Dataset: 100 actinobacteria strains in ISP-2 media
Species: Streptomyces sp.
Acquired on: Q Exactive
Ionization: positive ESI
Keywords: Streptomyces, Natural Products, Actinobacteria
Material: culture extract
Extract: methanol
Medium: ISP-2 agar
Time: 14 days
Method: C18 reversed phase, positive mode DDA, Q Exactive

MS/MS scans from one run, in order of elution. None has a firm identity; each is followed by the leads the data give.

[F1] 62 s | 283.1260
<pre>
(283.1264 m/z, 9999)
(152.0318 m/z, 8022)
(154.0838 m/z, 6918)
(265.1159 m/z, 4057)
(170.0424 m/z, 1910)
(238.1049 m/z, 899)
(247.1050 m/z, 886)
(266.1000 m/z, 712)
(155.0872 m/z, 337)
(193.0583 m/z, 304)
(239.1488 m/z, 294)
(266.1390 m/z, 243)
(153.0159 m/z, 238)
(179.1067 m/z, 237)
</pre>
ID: Tentatively gamma-Glutamylleucine, CC(C)CC(NC(=O)CCC(N)C(=O)O)C(=O)O or a related isomer (C11H20N2O5, [M+Na]+). Class: Carboxylic acids and derivatives. Confidence 0.53.
Candidates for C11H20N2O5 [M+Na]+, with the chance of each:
- gamma-Glutamylleucine, CC(C)CC(NC(=O)CCC(N)C(=O)O)C(=O)O (15%)
- gamma-Glu-Ile, CCC(C)C(NC(=O)CCC(N)C(=O)O)C(=O)O (5%)
- other (80%)
Peak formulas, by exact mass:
- 152.0318: C5H7NNaO3+ loss of C6H13NO2
- 154.0838: C6H13NNaO2+ loss of C5H7NO3
- 170.0424: C5H9NNaO4+ loss of C6H11NO
- 238.1049: C10H17NNaO4+ loss of CH3NO
- 265.1159: C11H18N2NaO4+ loss of H2O
- 266.1000: C11H17NNaO5+ loss of NH3
- 283.1264: C11H20N2NaO5+ precursor

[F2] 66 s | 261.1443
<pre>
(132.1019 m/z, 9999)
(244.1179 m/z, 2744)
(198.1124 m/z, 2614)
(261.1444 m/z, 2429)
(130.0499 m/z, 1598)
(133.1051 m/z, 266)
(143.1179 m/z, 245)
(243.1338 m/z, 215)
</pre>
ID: Tentatively gamma-Glutamylleucine, CC(C)CC(NC(=O)CCC(N)C(=O)O)C(=O)O or a related isomer (C11H20N2O5, [M+H]+). Class: Carboxylic acids and derivatives. Confidence 0.67.
Candidates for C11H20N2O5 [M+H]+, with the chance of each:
- gamma-Glutamylleucine, CC(C)CC(NC(=O)CCC(N)C(=O)O)C(=O)O (67%)
- gamma-Glu-Ile, CCC(C)C(NC(=O)CCC(N)C(=O)O)C(=O)O (9%)
- other (24%)
Peak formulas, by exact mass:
- 130.0499: C5H8NO3+ loss of C6H13NO2
- 132.1019: C6H14NO2+ loss of C5H7NO3
- 198.1124: C10H16NO3+ loss of CH5NO2
- 244.1179: C11H18NO5+ loss of NH3
- 261.1444: C11H21N2O5+ precursor

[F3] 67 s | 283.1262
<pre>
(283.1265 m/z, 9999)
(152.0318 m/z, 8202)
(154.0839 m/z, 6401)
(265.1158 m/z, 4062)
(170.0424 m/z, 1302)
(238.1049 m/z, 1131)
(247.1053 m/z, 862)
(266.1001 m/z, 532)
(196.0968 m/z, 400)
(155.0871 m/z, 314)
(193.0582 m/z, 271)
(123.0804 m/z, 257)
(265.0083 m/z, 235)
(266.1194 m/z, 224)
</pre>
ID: Tentatively gamma-Glutamylleucine, CC(C)CC(NC(=O)CCC(N)C(=O)O)C(=O)O or a related isomer (C11H20N2O5, [M+Na]+). Class: Carboxylic acids and derivatives. Confidence 0.54.
Candidates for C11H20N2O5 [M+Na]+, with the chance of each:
- gamma-Glutamylleucine, CC(C)CC(NC(=O)CCC(N)C(=O)O)C(=O)O (15%)
- gamma-Glu-Ile, CCC(C)C(NC(=O)CCC(N)C(=O)O)C(=O)O (5%)
- other (80%)
Peak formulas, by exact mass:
- 152.0318: C5H7NNaO3+ loss of C6H13NO2
- 154.0839: C6H13NNaO2+ loss of C5H7NO3
- 170.0424: C5H9NNaO4+ loss of C6H11NO
- 196.0968: C10H14NO3+ loss of CH6NNaO2
- 238.1049: C10H17NNaO4+ loss of CH3NO
- 265.1158: C11H18N2NaO4+ loss of H2O
- 266.1001: C11H17NNaO5+ loss of NH3
- 283.1265: C11H20N2NaO5+ precursor

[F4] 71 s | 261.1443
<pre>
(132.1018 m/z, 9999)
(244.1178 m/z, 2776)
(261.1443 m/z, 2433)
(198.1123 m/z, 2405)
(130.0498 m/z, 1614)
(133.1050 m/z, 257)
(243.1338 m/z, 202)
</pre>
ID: Tentatively gamma-Glutamylleucine, CC(C)CC(NC(=O)CCC(N)C(=O)O)C(=O)O or a related isomer (C11H20N2O5, [M+H]+). Class: Carboxylic acids and derivatives. Confidence 0.67.
Candidates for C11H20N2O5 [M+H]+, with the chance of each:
- gamma-Glutamylleucine, CC(C)CC(NC(=O)CCC(N)C(=O)O)C(=O)O (67%)
- gamma-Glu-Ile, CCC(C)C(NC(=O)CCC(N)C(=O)O)C(=O)O (9%)
- other (24%)
Peak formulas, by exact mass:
- 130.0498: C5H8NO3+ loss of C6H13NO2
- 132.1018: C6H14NO2+ loss of C5H7NO3
- 198.1123: C10H16NO3+ loss of CH5NO2
- 244.1178: C11H18NO5+ loss of NH3
- 261.1443: C11H21N2O5+ precursor

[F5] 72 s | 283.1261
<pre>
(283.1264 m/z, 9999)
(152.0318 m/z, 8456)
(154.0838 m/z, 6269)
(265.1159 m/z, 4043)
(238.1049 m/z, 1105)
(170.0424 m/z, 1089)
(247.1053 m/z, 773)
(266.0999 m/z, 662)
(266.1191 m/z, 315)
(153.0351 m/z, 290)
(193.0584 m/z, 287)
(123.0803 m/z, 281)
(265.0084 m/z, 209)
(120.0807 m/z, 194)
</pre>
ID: Tentatively gamma-Glutamylleucine, CC(C)CC(NC(=O)CCC(N)C(=O)O)C(=O)O or a related isomer (C11H20N2O5, [M+Na]+). Class: Carboxylic acids and derivatives. Confidence 0.54.
Candidates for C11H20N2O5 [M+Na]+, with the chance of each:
- gamma-Glutamylleucine, CC(C)CC(NC(=O)CCC(N)C(=O)O)C(=O)O (15%)
- gamma-Glu-Ile, CCC(C)C(NC(=O)CCC(N)C(=O)O)C(=O)O (5%)
- other (80%)
Peak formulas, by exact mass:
- 152.0318: C5H7NNaO3+ loss of C6H13NO2
- 154.0838: C6H13NNaO2+ loss of C5H7NO3
- 170.0424: C5H9NNaO4+ loss of C6H11NO
- 238.1049: C10H17NNaO4+ loss of CH3NO
- 265.1159: C11H18N2NaO4+ loss of H2O
- 266.0999: C11H17NNaO5+ loss of NH3
- 283.1264: C11H20N2NaO5+ precursor

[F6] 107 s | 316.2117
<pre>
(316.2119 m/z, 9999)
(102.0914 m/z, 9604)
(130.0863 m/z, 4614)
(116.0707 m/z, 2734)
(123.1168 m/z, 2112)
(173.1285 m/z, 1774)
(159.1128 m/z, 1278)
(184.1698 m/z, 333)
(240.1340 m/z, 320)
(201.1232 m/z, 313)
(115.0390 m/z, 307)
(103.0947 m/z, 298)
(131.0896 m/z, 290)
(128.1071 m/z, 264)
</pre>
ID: Best ion formula, uncertain: C16H30NO5+. This scan alone may not settle the call. Confidence 0.81.
Peak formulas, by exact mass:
- 102.0914: C5H12NO+
- 116.0707: C5H10NO2+
- 123.1168: C9H15+ loss of C7H15NO5
- 130.0863: C6H12NO2+ loss of C10H18O3
- 316.2119: C16H30NO5+ precursor

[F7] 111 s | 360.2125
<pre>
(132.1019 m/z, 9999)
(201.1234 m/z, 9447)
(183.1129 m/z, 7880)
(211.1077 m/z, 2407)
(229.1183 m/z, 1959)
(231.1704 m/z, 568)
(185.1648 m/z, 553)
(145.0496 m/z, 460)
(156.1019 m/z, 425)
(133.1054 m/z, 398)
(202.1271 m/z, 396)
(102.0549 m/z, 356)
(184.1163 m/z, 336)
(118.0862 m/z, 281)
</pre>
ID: Tentatively Glu-Val-Leu, CC(C)CC(NC(=O)C(NC(=O)C(N)CCC(=O)O)C(C)C)C(=O)O or a related isomer (C16H29N3O6, [M+H]+). Confidence 0.51.
Peak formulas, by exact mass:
- 132.1019: C6H14NO2+
- 145.0496: C6H9O4+
- 156.1019: C8H14NO2+
- 183.1129: C9H15N2O2+ loss of C7H15NO4
- 185.1648: C10H21N2O+ loss of C6H9NO5
- 201.1234: C9H17N2O3+ loss of C7H13NO3
- 211.1077: C10H15N2O3+ loss of C6H15NO3
- 229.1183: C10H17N2O4+ loss of C6H13NO2
- 231.1704: C11H23N2O3+ loss of C5H7NO3

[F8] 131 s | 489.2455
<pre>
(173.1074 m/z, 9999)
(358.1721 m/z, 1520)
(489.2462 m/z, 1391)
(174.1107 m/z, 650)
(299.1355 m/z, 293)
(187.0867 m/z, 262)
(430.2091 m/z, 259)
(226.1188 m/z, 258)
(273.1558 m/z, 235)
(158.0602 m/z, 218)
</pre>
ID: Likely formula C23H32N6O6 ([M+H]+, ion C23H33N6O6+). Class: Carboxylic acids and derivatives. Confidence 0.86.
Peak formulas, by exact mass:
- 173.1074: C11H13N2+
- 358.1721: C14H24N5O6+ loss of C9H9N
- 489.2462: C23H33N6O6+ precursor

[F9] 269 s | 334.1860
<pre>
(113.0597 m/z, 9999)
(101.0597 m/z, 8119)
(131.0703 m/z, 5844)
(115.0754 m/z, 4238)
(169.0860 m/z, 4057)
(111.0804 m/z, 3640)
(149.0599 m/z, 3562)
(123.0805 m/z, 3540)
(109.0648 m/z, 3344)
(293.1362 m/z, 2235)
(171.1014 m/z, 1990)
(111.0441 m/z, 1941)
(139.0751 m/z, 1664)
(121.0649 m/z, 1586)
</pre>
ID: Likely formula C15H24O7 ([M+NH4]+, ion C15H28NO7+). Confidence 0.87.
Peak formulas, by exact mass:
- 101.0597: C5H9O2+
- 109.0648: C7H9O+
- 111.0441: C6H7O2+
- 111.0804: C7H11O+
- 113.0597: C6H9O2+
- 115.0754: C6H11O2+
- 121.0649: C8H9O+
- 131.0703: C6H11O3+
- 139.0751: C8H11O2+ loss of C7H17NO5
- 149.0599: C9H9O2+ loss of C6H19NO5
- 169.0860: C9H13O3+ loss of C6H15NO4
- 171.1014: C9H15O3+ loss of C6H13NO4

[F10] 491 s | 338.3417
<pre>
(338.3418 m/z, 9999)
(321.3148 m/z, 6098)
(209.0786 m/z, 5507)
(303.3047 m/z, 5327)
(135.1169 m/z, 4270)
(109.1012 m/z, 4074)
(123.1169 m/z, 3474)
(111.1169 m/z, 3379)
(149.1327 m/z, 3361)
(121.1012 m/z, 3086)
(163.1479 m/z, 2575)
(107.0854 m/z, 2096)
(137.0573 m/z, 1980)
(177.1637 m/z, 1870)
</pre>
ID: A weak lead: FA 22:1 amide, C22H43NO, [M+H]+. Confidence 0.58.
Peak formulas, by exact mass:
- 107.0854: C8H11+
- 109.1012: C8H13+
- 111.1169: C8H15+
- 121.1012: C9H13+
- 123.1169: C9H15+
- 135.1169: C10H15+
- 149.1327: C11H17+ loss of C11H27NO
- 163.1479: C12H19+ loss of C10H25NO
- 177.1637: C13H21+ loss of C9H23NO
- 303.3047: C22H39+ loss of H2O + NH3
- 321.3148: C22H41O+ loss of NH3
- 338.3418: C22H44NO+ precursor

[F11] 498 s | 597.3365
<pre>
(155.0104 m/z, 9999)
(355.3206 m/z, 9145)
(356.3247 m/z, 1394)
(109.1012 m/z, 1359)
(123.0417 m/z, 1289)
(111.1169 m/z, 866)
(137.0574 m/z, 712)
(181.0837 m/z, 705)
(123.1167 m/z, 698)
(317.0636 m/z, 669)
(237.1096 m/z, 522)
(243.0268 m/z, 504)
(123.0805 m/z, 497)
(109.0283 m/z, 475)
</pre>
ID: Best ion formula, uncertain: C28H54O11P+. This ion alone may not settle the call. Confidence 0.52.
Peak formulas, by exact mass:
- 109.0283: C6H5O2+
- 109.1012: C8H13+
- 111.1169: C8H15+
- 123.1167: C9H15+
- 155.0104: C3H8O5P+
- 243.0268: C6H12O8P+
- 317.0636: C9H18O10P+
- 355.3206: C22H43O3+

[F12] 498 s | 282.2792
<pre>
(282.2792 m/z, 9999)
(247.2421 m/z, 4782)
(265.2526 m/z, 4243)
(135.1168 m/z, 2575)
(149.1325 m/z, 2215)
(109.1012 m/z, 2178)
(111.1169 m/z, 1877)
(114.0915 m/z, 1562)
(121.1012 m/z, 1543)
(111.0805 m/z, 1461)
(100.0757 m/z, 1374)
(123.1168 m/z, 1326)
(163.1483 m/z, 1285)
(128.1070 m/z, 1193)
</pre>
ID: A weak lead: FA 18:1 amide, C18H35NO, [M+H]+. Confidence 0.52.
Peak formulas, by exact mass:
- 100.0757: C5H10NO+ loss of C13H26
- 109.1012: C8H13+ loss of C10H23NO
- 111.0805: C7H11O+ loss of C11H25N
- 111.1169: C8H15+ loss of C10H21NO
- 114.0915: C6H12NO+ loss of C12H24
- 121.1012: C9H13+ loss of C9H23NO
- 123.1168: C9H15+ loss of C9H21NO
- 128.1070: C7H14NO+ loss of C11H22
- 135.1168: C10H15+ loss of C8H21NO
- 149.1325: C11H17+ loss of C7H19NO
- 247.2421: C18H31+ loss of H2O + NH3
- 265.2526: C18H33O+ loss of NH3
- 282.2792: C18H36NO+ precursor

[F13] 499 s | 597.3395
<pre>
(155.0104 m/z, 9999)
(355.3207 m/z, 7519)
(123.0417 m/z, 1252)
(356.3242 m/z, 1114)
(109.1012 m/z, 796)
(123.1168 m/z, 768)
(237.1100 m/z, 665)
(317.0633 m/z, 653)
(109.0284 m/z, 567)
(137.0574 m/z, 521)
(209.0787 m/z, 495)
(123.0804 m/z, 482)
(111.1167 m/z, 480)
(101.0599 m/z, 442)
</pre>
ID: A weak lead: LPI 19:0, C28H55O12P, [M+H-H2O]+. This ion alone may not settle the call. Confidence 0.50.
Peak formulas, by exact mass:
- 101.0599: C5H9O2+
- 109.0284: C6H5O2+
- 109.1012: C8H13+
- 111.1167: C8H15+
- 123.1168: C9H15+
- 155.0104: C3H8O5P+
- 317.0633: C9H18O10P+
- 355.3207: C22H43O3+

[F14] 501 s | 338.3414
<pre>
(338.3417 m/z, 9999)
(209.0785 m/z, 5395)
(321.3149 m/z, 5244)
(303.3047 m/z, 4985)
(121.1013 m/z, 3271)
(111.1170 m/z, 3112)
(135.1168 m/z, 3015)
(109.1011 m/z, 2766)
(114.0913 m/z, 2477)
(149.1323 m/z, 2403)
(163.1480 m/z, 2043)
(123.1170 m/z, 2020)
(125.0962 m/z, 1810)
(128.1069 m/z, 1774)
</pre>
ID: A weak lead: FA 22:1 amide, C22H43NO, [M+H]+. Confidence 0.59.
Peak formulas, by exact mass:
- 109.1011: C8H13+
- 111.1170: C8H15+
- 114.0913: C6H12NO+
- 121.1013: C9H13+
- 123.1170: C9H15+
- 125.0962: C8H13O+
- 128.1069: C7H14NO+
- 135.1168: C10H15+
- 149.1323: C11H17+ loss of C11H27NO
- 163.1480: C12H19+ loss of C10H25NO
- 303.3047: C22H39+ loss of H2O + NH3
- 321.3149: C22H41O+ loss of NH3
- 338.3417: C22H44NO+ precursor

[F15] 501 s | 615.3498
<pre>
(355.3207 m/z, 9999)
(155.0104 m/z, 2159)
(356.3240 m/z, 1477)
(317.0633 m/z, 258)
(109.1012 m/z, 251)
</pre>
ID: A weak lead: LPI 19:0, C28H55O12P, [M+H]+. Confidence 0.52.
Peak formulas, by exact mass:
- 155.0104: C3H8O5P+
- 355.3207: C22H43O3+

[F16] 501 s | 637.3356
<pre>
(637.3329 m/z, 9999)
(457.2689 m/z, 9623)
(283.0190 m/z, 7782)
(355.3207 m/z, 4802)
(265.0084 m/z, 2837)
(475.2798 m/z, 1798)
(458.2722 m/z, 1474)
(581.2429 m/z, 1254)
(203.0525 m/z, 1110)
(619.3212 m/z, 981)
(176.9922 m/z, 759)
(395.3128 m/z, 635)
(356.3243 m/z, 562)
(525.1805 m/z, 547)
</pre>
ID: Likely formula C28H55O12P ([M+Na]+, ion C28H55NaO12P+). Class: Glycerophospholipids. Confidence 0.97.
Peak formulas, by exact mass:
- 176.9922: C3H7NaO5P+
- 203.0525: C6H12NaO6+
- 265.0084: C6H11NaO8P+
- 283.0190: C6H13NaO9P+
- 355.3207: C22H43O3+
- 395.3128: C22H44NaO4+
- 457.2689: C22H43NaO6P+ loss of C6H12O6
- 475.2798: C22H45NaO7P+ loss of C6H10O5
- 619.3212: C28H53NaO11P+ loss of H2O
- 637.3329: C28H55NaO12P+ precursor

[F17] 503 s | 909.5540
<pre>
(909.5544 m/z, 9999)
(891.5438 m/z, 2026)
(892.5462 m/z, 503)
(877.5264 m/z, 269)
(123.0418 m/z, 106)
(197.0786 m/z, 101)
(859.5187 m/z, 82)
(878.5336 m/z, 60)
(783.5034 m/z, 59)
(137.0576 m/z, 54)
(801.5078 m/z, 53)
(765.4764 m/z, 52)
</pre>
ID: Likely formula C47H82O15 ([M+Na]+, ion C47H82NaO15+). This ion alone may not settle the call. Confidence 0.89.
Peak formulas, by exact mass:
- 123.0418: C5H8NaO2+
- 197.0786: C8H14NaO4+
- 877.5264: C46H78NaO14+ loss of CH4O
- 891.5438: C47H80NaO14+ loss of H2O
- 909.5544: C47H82NaO15+ precursor

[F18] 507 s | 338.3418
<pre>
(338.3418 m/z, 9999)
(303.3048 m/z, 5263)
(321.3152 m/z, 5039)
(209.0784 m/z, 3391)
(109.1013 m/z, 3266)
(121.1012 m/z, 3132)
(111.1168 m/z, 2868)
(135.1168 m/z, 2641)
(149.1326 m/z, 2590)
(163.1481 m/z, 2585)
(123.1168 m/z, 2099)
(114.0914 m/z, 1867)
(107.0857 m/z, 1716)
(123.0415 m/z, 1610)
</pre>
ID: A weak lead: FA 22:1 amide, C22H43NO, [M+H]+. Confidence 0.59.
Peak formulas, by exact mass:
- 107.0857: C8H11+
- 109.1013: C8H13+
- 111.1168: C8H15+
- 114.0914: C6H12NO+
- 121.1012: C9H13+
- 123.1168: C9H15+
- 135.1168: C10H15+
- 149.1326: C11H17+ loss of C11H27NO
- 163.1481: C12H19+ loss of C10H25NO
- 303.3048: C22H39+ loss of H2O + NH3
- 321.3152: C22H41O+ loss of NH3
- 338.3418: C22H44NO+ precursor

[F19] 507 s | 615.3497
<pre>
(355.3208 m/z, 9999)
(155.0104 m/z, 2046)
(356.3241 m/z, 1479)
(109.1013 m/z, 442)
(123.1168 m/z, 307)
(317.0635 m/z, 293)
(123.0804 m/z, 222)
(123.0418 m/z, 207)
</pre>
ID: A weak lead: LPI 19:0, C28H55O12P, [M+H]+. Confidence 0.52.
Peak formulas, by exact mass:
- 109.1013: C8H13+
- 155.0104: C3H8O5P+
- 355.3208: C22H43O3+

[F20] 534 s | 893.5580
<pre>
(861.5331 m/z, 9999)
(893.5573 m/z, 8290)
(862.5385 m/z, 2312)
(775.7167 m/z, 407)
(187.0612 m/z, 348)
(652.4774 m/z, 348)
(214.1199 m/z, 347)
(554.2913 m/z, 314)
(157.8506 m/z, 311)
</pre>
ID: Likely formula C47H82O14 ([M+Na]+, ion C47H82NaO14+). This scan alone may not settle the call. Confidence 0.84.
Peak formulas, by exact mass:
- 861.5331: C46H78NaO13+ loss of CH4O
- 893.5573: C47H82NaO14+ precursor

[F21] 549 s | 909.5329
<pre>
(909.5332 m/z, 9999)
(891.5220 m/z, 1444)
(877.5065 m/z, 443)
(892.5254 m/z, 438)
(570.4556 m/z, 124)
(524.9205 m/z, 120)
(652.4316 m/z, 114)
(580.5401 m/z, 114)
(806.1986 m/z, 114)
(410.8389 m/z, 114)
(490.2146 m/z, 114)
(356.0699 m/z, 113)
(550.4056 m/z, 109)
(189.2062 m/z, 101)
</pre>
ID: Likely formula C47H82O14 ([M+K]+, ion C47H82KO14+). This ion alone may not settle the call. Confidence 0.88.
Peak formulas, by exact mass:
- 877.5065: C46H78KO13+ loss of CH4O
- 891.5220: C47H80KO13+ loss of H2O
- 909.5332: C47H82KO14+ precursor

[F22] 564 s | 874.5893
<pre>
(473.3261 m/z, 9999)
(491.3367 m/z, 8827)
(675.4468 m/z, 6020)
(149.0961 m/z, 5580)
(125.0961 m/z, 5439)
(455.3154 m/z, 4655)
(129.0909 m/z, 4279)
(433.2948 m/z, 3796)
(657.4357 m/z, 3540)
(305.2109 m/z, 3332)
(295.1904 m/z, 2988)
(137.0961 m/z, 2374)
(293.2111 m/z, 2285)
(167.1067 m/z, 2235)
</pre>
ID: Small ions: 149.0961 C10H13O+. Formula: undetermined. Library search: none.

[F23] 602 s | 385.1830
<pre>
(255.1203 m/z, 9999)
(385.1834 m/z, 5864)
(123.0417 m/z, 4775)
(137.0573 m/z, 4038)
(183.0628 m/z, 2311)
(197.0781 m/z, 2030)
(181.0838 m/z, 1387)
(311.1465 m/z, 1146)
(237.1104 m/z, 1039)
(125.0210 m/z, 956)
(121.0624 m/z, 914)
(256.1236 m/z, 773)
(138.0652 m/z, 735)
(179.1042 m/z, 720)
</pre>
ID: Best ion formula, uncertain: C17H30NaO8+. Confidence 0.60.
Peak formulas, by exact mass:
- 121.0624: C6H10NaO+
- 123.0417: C5H8NaO2+
- 125.0210: C4H6NaO3+
- 137.0573: C6H10NaO2+
- 179.1042: C9H16NaO2+
- 181.0838: C8H14NaO3+
- 183.0628: C7H12NaO4+
- 197.0781: C8H14NaO4+ loss of C9H16O4
- 237.1104: C11H18NaO4+ loss of C6H12O4
- 255.1203: C11H20NaO5+ loss of C6H10O3
- 311.1465: C14H24NaO6+ loss of C3H6O2
- 385.1834: C17H30NaO8+ precursor

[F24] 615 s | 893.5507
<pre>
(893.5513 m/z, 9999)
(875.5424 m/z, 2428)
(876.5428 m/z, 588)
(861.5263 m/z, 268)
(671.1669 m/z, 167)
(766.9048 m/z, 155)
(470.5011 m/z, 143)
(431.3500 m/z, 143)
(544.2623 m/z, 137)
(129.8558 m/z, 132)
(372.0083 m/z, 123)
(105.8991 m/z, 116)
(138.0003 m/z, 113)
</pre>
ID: Losses from the precursor: H2O to 875.5424, CH4O to 861.5263. Formula: undetermined. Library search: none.

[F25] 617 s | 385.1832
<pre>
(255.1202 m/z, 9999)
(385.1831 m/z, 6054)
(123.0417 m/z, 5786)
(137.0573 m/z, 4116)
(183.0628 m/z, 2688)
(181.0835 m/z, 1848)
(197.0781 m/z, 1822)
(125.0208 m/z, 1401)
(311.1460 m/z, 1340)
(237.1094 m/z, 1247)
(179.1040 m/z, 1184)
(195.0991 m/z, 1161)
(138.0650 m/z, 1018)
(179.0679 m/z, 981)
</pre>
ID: Best ion formula, uncertain: C17H30NaO8+. Confidence 0.60.
Peak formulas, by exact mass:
- 123.0417: C5H8NaO2+
- 125.0208: C4H6NaO3+
- 137.0573: C6H10NaO2+
- 179.0679: C8H12NaO3+
- 179.1040: C9H16NaO2+
- 181.0835: C8H14NaO3+
- 183.0628: C7H12NaO4+
- 195.0991: C9H16NaO3+ loss of C8H14O5
- 197.0781: C8H14NaO4+ loss of C9H16O4
- 237.1094: C11H18NaO4+ loss of C6H12O4
- 255.1202: C11H20NaO5+ loss of C6H10O3
- 311.1460: C14H24NaO6+ loss of C3H6O2
- 385.1831: C17H30NaO8+ precursor

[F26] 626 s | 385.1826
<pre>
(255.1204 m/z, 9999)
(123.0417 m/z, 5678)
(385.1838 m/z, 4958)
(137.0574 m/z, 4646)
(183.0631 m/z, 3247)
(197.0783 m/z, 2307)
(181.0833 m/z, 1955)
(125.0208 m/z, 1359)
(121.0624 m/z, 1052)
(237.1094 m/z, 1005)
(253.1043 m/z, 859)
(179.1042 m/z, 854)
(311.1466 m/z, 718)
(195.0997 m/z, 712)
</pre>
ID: Best ion formula, uncertain: C17H30NaO8+. Confidence 0.60.
Peak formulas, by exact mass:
- 121.0624: C6H10NaO+
- 123.0417: C5H8NaO2+
- 125.0208: C4H6NaO3+
- 137.0574: C6H10NaO2+
- 179.1042: C9H16NaO2+
- 181.0833: C8H14NaO3+
- 183.0631: C7H12NaO4+
- 195.0997: C9H16NaO3+ loss of C8H14O5
- 197.0783: C8H14NaO4+ loss of C9H16O4
- 237.1094: C11H18NaO4+ loss of C6H12O4
- 253.1043: C11H18NaO5+ loss of C6H12O3
- 255.1204: C11H20NaO5+ loss of C6H10O3
- 311.1466: C14H24NaO6+ loss of C3H6O2
- 385.1838: C17H30NaO8+ precursor

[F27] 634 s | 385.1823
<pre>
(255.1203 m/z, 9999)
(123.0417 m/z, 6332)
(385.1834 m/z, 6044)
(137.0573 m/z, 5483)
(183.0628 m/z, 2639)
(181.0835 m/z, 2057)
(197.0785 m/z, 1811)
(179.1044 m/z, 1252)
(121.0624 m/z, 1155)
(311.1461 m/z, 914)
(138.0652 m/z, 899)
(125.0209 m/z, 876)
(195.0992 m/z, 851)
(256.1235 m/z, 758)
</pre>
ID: Best ion formula, uncertain: C17H30NaO8+. Confidence 0.60.
Peak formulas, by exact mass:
- 121.0624: C6H10NaO+
- 123.0417: C5H8NaO2+
- 125.0209: C4H6NaO3+
- 137.0573: C6H10NaO2+
- 179.1044: C9H16NaO2+
- 181.0835: C8H14NaO3+
- 183.0628: C7H12NaO4+
- 195.0992: C9H16NaO3+ loss of C8H14O5
- 197.0785: C8H14NaO4+ loss of C9H16O4
- 255.1203: C11H20NaO5+ loss of C6H10O3
- 311.1461: C14H24NaO6+ loss of C3H6O2
- 385.1834: C17H30NaO8+ precursor

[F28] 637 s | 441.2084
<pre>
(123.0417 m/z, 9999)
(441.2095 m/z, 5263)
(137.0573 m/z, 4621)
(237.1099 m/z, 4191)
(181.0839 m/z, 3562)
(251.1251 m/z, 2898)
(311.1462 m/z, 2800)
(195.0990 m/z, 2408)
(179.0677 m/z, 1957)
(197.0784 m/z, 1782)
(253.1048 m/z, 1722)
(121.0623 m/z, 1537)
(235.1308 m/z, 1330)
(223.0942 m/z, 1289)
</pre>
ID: Likely formula C20H34O9 ([M+Na]+, ion C20H34NaO9+). Confidence 0.85.
Peak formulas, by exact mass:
- 121.0623: C6H10NaO+
- 123.0417: C5H8NaO2+
- 137.0573: C6H10NaO2+
- 179.0677: C8H12NaO3+
- 181.0839: C8H14NaO3+
- 195.0990: C9H16NaO3+
- 197.0784: C8H14NaO4+
- 223.0942: C10H16NaO4+
- 235.1308: C12H20NaO3+
- 237.1099: C11H18NaO4+
- 251.1251: C12H20NaO4+ loss of C8H14O5
- 253.1048: C11H18NaO5+ loss of C9H16O4
- 311.1462: C14H24NaO6+ loss of C6H10O3
- 441.2095: C20H34NaO9+ precursor

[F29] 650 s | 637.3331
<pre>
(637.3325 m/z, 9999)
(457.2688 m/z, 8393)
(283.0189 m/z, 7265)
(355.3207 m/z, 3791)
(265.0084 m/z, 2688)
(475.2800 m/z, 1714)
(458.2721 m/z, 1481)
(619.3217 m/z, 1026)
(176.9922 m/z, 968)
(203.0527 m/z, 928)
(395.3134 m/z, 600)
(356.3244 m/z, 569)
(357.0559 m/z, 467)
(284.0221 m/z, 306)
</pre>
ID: Likely formula C28H55O12P ([M+Na]+, ion C28H55NaO12P+). Class: Glycerophospholipids. Confidence 0.98.
Peak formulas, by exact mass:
- 176.9922: C3H7NaO5P+
- 203.0527: C6H12NaO6+
- 265.0084: C6H11NaO8P+
- 283.0189: C6H13NaO9P+
- 355.3207: C22H43O3+
- 357.0559: C9H19NaO11P+
- 457.2688: C22H43NaO6P+ loss of C6H12O6
- 475.2800: C22H45NaO7P+ loss of C6H10O5
- 619.3217: C28H53NaO11P+ loss of H2O
- 637.3325: C28H55NaO12P+ precursor
